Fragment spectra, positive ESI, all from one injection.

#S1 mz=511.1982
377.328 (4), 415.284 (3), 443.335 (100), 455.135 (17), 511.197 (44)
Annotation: Ion formula probably C23H38NaO7P2+. Another ion of the same compound would help confirm this. Some main peaks are unassigned, so the spectrum may be mixed. Retention time: 2.2 min.

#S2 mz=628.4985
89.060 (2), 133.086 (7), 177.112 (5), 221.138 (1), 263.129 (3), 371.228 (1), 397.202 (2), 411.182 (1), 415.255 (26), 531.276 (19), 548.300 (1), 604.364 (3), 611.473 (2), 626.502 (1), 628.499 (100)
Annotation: C32H70NO10+; most likely C32H66O10 as [M+NH4]+. No structure assigned. Estimated probability 0.88. Retention time: 2.2 min.
Peaks: 89.060 C4H9O2+; 133.086 C6H13O3+; 177.112 C8H17O4+; 221.138 C10H21O5+; 263.129 C15H19O4+; 371.228 C16H35O9+; 415.255 C18H39O10+; 611.473 C32H67O10+ (loss of NH3); 628.499 C32H70NO10+ (precursor)
Candidates for C32H66O10 [M+NH4]+, with the chance of each: CCCCCCCCCCCCCCOCCOCCOCCOCCOCCOCCOCCOCCOCCO, p=21%; CCCCCCCCCCCCC(C)OCCOCCOCCOCCOCCOCCOCCOCCOCCO (in silico), p=3%; not listed, p=76%

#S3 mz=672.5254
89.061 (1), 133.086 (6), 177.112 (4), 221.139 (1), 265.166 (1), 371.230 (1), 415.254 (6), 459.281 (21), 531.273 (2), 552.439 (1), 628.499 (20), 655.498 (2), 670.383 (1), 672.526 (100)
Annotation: Ion formula probably C34H74NO11+. Estimated probability 0.57. Retention time: 2.2 min.
Peaks: 89.061 C4H9O2+; 133.086 C6H13O3+; 177.112 C8H17O4+; 221.139 C10H21O5+; 371.230 C16H35O9+; 415.254 C18H39O10+; 459.281 C20H43O11+; 655.498 C34H71O11+ (loss of NH3); 672.526 C34H74NO11+ (precursor)
Candidates for C34H70O11 [M+NH4]+, with the chance of each: CCCCCCCCCCCCCCOCCOCCOCCOCCOCCOCCOCCOCCOCCOCCO, p=49%; not listed, p=51%

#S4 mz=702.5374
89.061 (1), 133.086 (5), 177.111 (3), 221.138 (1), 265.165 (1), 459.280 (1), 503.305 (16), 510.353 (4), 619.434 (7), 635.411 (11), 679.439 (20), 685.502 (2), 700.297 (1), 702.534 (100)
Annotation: Ion formula probably C35H76NO12+. Retention time: 1.9 min.

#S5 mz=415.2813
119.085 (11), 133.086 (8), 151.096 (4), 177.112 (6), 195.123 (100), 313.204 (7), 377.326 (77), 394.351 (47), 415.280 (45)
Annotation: Composition C21H44KO5+; not identified further. Another ion of the same compound would help confirm this. Retention time: 2.1 min.

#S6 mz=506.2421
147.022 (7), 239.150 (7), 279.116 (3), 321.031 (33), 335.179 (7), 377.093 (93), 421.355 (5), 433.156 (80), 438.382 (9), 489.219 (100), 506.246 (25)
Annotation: C23H42NO7P2+; most likely C23H38O7P2 as [M+NH4]+. No structure assigned. Estimated probability 0.81. Retention time: 2.1 min.
Peaks: 147.022 C5H8O3P+; 321.031 C11H15O7P2+; 335.179 C19H28O3P+; 377.093 C15H23O7P2+; 433.156 C19H31O7P2+ (loss of C4H11N); 489.219 C23H39O7P2+ (loss of NH3); 506.246 C23H42NO7P2+ (precursor)
Candidates for C23H38O7P2 [M+NH4]+, with the chance of each: CC(C)(C)c1cc(C(C)(C)C)c(OP2OCC3(CO2)COP(=O)(O)OC3)c(C(C)(C)C)c1 (in silico), p=18%; not listed, p=82%

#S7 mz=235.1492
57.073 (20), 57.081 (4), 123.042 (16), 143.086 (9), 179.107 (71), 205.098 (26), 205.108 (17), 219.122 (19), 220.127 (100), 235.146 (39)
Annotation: Ion formula probably C18H19+. A better scan would help confirm this. Retention time: 1.8 min.

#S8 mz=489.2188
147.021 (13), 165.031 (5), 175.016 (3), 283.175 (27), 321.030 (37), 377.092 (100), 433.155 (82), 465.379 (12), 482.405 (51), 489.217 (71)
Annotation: Ion formula probably C23H39O7P2+. Another ion of the same compound would help confirm this. Estimated probability 0.51. Retention time: 2.1 min.
Peaks: 147.021 C5H8O3P+; 165.031 C5H10O4P+; 321.030 C11H15O7P2+; 377.092 C15H23O7P2+; 433.155 C19H31O7P2+ (loss of C4H8); 489.217 C23H39O7P2+ (precursor)

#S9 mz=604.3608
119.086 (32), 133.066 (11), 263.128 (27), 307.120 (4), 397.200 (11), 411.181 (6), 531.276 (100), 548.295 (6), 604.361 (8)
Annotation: By mass alone: 119.086 C9H11+. Ranked ion formulas (unconfirmed): C30H55NO9P+ (92% of fragment height). Retention time: 2.2 min.

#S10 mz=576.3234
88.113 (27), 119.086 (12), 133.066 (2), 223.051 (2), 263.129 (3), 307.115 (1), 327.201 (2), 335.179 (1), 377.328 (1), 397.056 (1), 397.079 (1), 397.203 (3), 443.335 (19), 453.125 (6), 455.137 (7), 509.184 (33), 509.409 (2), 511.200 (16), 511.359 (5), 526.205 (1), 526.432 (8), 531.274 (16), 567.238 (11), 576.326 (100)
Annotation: By mass alone: 119.086 C9H11+, 88.113 C5H14N+. Retention time: 2.2 min.

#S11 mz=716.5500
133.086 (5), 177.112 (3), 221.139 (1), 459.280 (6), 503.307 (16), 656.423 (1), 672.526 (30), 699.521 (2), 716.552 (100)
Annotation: Ion formula probably C36H78NO12+. Estimated probability 0.61. Retention time: 2.2 min.
Peaks: 133.086 C6H13O3+; 177.112 C8H17O4+; 459.280 C20H43O11+; 503.307 C22H47O12+; 716.552 C36H78NO12+ (precursor)

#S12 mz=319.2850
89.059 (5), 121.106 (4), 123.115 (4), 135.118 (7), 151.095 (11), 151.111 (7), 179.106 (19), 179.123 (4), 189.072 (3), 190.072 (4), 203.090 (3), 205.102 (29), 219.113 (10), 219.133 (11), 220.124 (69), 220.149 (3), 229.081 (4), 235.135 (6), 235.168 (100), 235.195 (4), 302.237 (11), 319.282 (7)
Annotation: Ion formula probably C18H39O4+. Another ion of the same compound would help confirm this. Some main peaks are unassigned, so the spectrum may be mixed. Retention time: 1.8 min.

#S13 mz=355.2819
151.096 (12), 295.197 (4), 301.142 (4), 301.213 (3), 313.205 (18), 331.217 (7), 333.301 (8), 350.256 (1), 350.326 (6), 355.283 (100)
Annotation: Ion formula probably C19H40NaO4+. Retention time: 2.2 min.

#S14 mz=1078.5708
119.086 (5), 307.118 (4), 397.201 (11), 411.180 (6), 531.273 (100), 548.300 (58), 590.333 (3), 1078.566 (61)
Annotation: Ion formula probably C66H80NO12+. Another ion of the same compound would help confirm this. Some main peaks are unassigned, so the spectrum may be mixed. Retention time: 2.1 min.

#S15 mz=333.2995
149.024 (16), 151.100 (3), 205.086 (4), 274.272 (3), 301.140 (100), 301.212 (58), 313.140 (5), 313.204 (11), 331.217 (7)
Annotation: Composition C19H41O4+; not identified further. Another ion of the same compound would help confirm this. Some main peaks are unassigned, so the spectrum may be mixed. Retention time: 2.2 min.

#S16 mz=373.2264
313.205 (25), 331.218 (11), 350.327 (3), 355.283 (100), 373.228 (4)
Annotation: Neutral losses: C2H2O to 331.218, C2H4O2 to 313.205. Retention time: 2.2 min.

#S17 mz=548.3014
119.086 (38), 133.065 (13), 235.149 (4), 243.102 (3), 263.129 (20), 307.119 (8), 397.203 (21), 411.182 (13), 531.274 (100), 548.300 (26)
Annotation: C33H42NO6+; most likely C33H38O6 as [M+NH4]+. No structure assigned. Estimated probability 0.90. Retention time: 2.2 min.
Peaks: 119.086 C9H11+; 133.065 C9H9O+; 235.149 C18H19+; 263.129 C15H19O4+; 307.119 C16H19O6+; 397.203 C24H29O5+; 411.182 C24H27O6+; 531.274 C33H39O6+ (loss of NH3); 548.300 C33H42NO6+ (precursor)

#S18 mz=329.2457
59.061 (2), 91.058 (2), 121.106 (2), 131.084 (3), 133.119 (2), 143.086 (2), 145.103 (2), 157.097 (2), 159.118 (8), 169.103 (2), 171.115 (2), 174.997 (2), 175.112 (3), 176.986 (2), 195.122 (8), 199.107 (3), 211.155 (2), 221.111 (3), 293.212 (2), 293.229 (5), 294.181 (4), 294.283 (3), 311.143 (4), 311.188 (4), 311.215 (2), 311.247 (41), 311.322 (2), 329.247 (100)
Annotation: Ion formula probably C22H33O2+. The call may need more than this one scan. Retention time: 2.1 min.

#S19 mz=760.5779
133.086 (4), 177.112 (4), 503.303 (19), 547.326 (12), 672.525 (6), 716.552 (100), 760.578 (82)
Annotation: Ion formula probably C38H82NO13+. A better scan would help confirm this. Retention time: 2.2 min.

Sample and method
Organism or sample type: Mus musculus
Sample metadata: method: QTOF positive mode; sex: female; material: retinal tissue; time: 1 year old
Study: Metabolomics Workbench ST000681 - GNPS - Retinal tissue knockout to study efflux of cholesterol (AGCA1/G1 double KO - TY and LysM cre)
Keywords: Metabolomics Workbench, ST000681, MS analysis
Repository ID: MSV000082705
